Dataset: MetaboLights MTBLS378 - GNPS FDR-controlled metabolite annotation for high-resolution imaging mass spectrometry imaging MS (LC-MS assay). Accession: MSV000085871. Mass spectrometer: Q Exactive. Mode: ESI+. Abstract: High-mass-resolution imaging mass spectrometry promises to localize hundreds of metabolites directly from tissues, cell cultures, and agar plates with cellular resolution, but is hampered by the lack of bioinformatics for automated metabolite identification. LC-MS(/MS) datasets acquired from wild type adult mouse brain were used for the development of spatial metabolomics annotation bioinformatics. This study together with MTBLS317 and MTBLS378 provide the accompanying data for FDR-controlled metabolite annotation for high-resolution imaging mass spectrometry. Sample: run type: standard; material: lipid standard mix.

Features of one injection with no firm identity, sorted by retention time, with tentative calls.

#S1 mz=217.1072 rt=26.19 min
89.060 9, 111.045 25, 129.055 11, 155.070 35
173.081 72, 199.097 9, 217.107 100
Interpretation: Best ion formula, uncertain: C10H17O5+. This scan alone may not settle the call.
Chance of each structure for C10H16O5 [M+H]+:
  0.45 Lactone G (AA-DEG), O=C1CCCCC(=O)OCCOCCO1
  0.55 not listed
Peaks:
  217.107 = precursor
  199.097 = C10H15O4+ (H2O lost)
  173.081 = C8H13O4+ (C2H4O lost)
  155.070 = C8H11O3+ (C2H6O2 lost)
  129.055 = C6H9O3+ (C4H8O2 lost)
  111.045 = C6H7O2+
  89.060 = C4H9O2+

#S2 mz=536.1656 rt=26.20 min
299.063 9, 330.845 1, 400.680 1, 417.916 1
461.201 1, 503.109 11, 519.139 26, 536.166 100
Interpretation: Likely siloxane background ion. This scan alone may not settle the call.

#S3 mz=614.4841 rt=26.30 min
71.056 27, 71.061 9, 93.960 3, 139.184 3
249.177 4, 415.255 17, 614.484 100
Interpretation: Best ion formula, uncertain: C31H68NO10+. This scan alone may not settle the call.

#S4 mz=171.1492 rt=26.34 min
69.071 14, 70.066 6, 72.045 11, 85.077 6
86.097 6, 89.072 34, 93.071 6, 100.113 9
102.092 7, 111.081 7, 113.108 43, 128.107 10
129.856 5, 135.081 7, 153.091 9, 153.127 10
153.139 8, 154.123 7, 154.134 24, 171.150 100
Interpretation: Likely formula C9H18N2O ([M+H]+, ion C9H19N2O+).
Peaks:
  171.150 = precursor
  154.123 = C9H16NO+ (NH3 lost)
  153.139 = C9H17N2+ (H2O lost)
  128.107 = C7H14NO+ (C2H5N lost)
  113.108 = C6H13N2+ (C3H6O lost)
  111.081 = C7H11O+ (C2H8N2 lost)
  102.092 = C5H12NO+ (C4H7N lost)
  100.113 = C6H14N+ (C3H5NO lost)
  93.071 = C7H9+ (C2H10N2O lost)
  89.072 = C3H9N2O+ (C6H10 lost)
  86.097 = C5H12N+ (C4H7NO lost)
  85.077 = C4H9N2+ (C5H10O lost)
  72.045 = C3H6NO+ (C6H13N lost)
  70.066 = C4H8N+
  69.071 = C5H9+

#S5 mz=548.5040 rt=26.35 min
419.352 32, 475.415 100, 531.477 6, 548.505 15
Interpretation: [M+NH4]+ of C35H62O3; probably Irganox 1076, CCCCCCCCCCCCCCCCCCOC(=O)CCc1cc(C(C)(C)C)c(O)c(C(C)(C)C)c1 or a near isomer. Class: Fatty Acyls.
Chance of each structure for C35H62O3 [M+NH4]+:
  0.76 Irganox 1076, CCCCCCCCCCCCCCCCCCOC(=O)CCc1cc(C(C)(C)C)c(O)c(C(C)(C)C)c1
  0.03 octadecyl 3-(2,3-ditert-butyl-4-hydroxyphenyl)propanoate, CCCCCCCCCCCCCCCCCCOC(=O)CCc1ccc(O)c(C(C)(C)C)c1C(C)(C)C
  0.21 not listed
Peaks:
  548.505 = precursor
  531.477 = C35H63O3+ (NH3 lost)
  475.415 = C31H55O3+ (C4H11N lost)
  419.352 = C27H47O3+

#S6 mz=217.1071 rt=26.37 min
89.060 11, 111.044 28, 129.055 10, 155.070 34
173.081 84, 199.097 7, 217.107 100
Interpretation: Best ion formula, uncertain: C10H17O5+. This scan alone may not settle the call.
Chance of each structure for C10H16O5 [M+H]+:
  0.39 Lactone G (AA-DEG), O=C1CCCCC(=O)OCCOCCO1
  0.61 not listed
Peaks:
  217.107 = precursor
  199.097 = C10H15O4+ (H2O lost)
  173.081 = C8H13O4+ (C2H4O lost)
  155.070 = C8H11O3+ (C2H6O2 lost)
  129.055 = C6H9O3+ (C4H8O2 lost)
  111.044 = C6H7O2+
  89.060 = C4H9O2+

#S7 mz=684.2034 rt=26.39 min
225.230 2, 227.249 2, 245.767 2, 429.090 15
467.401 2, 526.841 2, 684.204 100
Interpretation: Likely siloxane background ion. This scan alone may not settle the call.

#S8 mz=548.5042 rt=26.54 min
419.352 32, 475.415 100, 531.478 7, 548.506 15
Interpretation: [M+NH4]+ of C35H62O3; probably Irganox 1076, CCCCCCCCCCCCCCCCCCOC(=O)CCc1cc(C(C)(C)C)c(O)c(C(C)(C)C)c1 or a near isomer. Class: Fatty Acyls.
Chance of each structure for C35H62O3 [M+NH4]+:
  0.75 Irganox 1076, CCCCCCCCCCCCCCCCCCOC(=O)CCc1cc(C(C)(C)C)c(O)c(C(C)(C)C)c1
  0.03 octadecyl 3-(2,3-ditert-butyl-4-hydroxyphenyl)propanoate, CCCCCCCCCCCCCCCCCCOC(=O)CCc1ccc(O)c(C(C)(C)C)c1C(C)(C)C
  0.22 not listed
Peaks:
  548.506 = precursor
  531.478 = C35H63O3+ (NH3 lost)
  475.415 = C31H55O3+ (C4H11N lost)
  419.352 = C27H47O3+

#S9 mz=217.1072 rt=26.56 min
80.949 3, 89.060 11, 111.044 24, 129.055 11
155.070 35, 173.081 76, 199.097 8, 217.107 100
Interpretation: Best ion formula, uncertain: C10H17O5+. This scan alone may not settle the call.
Chance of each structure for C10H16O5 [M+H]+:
  0.39 Lactone G (AA-DEG), O=C1CCCCC(=O)OCCOCCO1
  0.61 not listed
Peaks:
  217.107 = precursor
  199.097 = C10H15O4+ (H2O lost)
  173.081 = C8H13O4+ (C2H4O lost)
  155.070 = C8H11O3+ (C2H6O2 lost)
  129.055 = C6H9O3+ (C4H8O2 lost)
  111.044 = C6H7O2+
  89.060 = C4H9O2+

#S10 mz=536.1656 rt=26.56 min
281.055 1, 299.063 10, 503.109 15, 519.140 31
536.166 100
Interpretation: Likely siloxane background ion. This scan alone may not settle the call.

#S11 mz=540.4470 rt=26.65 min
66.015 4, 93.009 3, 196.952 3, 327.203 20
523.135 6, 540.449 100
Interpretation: Best ion formula, uncertain: C28H62NO8+. This scan alone may not settle the call.
Chance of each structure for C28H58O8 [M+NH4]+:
  0.32 CCCCCCCCCCCCCCOCCOCCOCCOCCOCCOCCOCCO
  0.68 not listed
Peaks:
  540.449 = precursor
  327.203 = C14H31O8+

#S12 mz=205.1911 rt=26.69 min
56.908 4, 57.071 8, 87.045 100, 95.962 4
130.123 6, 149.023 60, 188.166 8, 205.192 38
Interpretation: Small ions: 130.123 C7H16NO+.

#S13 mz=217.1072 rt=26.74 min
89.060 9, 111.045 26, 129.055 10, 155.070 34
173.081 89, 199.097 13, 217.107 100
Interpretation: Best ion formula, uncertain: C10H17O5+. This scan alone may not settle the call.
Chance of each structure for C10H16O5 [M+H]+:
  0.45 Lactone G (AA-DEG), O=C1CCCCC(=O)OCCOCCO1
  0.55 not listed
Peaks:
  217.107 = precursor
  199.097 = C10H15O4+ (H2O lost)
  173.081 = C8H13O4+ (C2H4O lost)
  155.070 = C8H11O3+ (C2H6O2 lost)
  129.055 = C6H9O3+ (C4H8O2 lost)
  111.045 = C6H7O2+
  89.060 = C4H9O2+

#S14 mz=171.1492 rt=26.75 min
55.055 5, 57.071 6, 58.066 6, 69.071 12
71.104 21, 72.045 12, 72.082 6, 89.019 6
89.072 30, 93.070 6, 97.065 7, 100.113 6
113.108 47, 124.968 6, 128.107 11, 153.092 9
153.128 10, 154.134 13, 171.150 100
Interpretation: Likely formula C9H18N2O ([M+H]+, ion C9H19N2O+).
Peaks:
  171.150 = precursor
  128.107 = C7H14NO+ (C2H5N lost)
  113.108 = C6H13N2+ (C3H6O lost)
  100.113 = C6H14N+ (C3H5NO lost)
  97.065 = C6H9O+ (C3H10N2 lost)
  93.070 = C7H9+ (C2H10N2O lost)
  89.072 = C3H9N2O+ (C6H10 lost)
  72.082 = C4H10N+ (C5H9NO lost)
  72.045 = C3H6NO+ (C6H13N lost)
  69.071 = C5H9+
  58.066 = C3H8N+
  57.071 = C4H9+

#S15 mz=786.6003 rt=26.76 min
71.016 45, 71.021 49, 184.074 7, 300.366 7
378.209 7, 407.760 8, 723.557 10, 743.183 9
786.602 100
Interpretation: Best ion formula, uncertain: C44H85NO8P+. This scan alone may not settle the call.
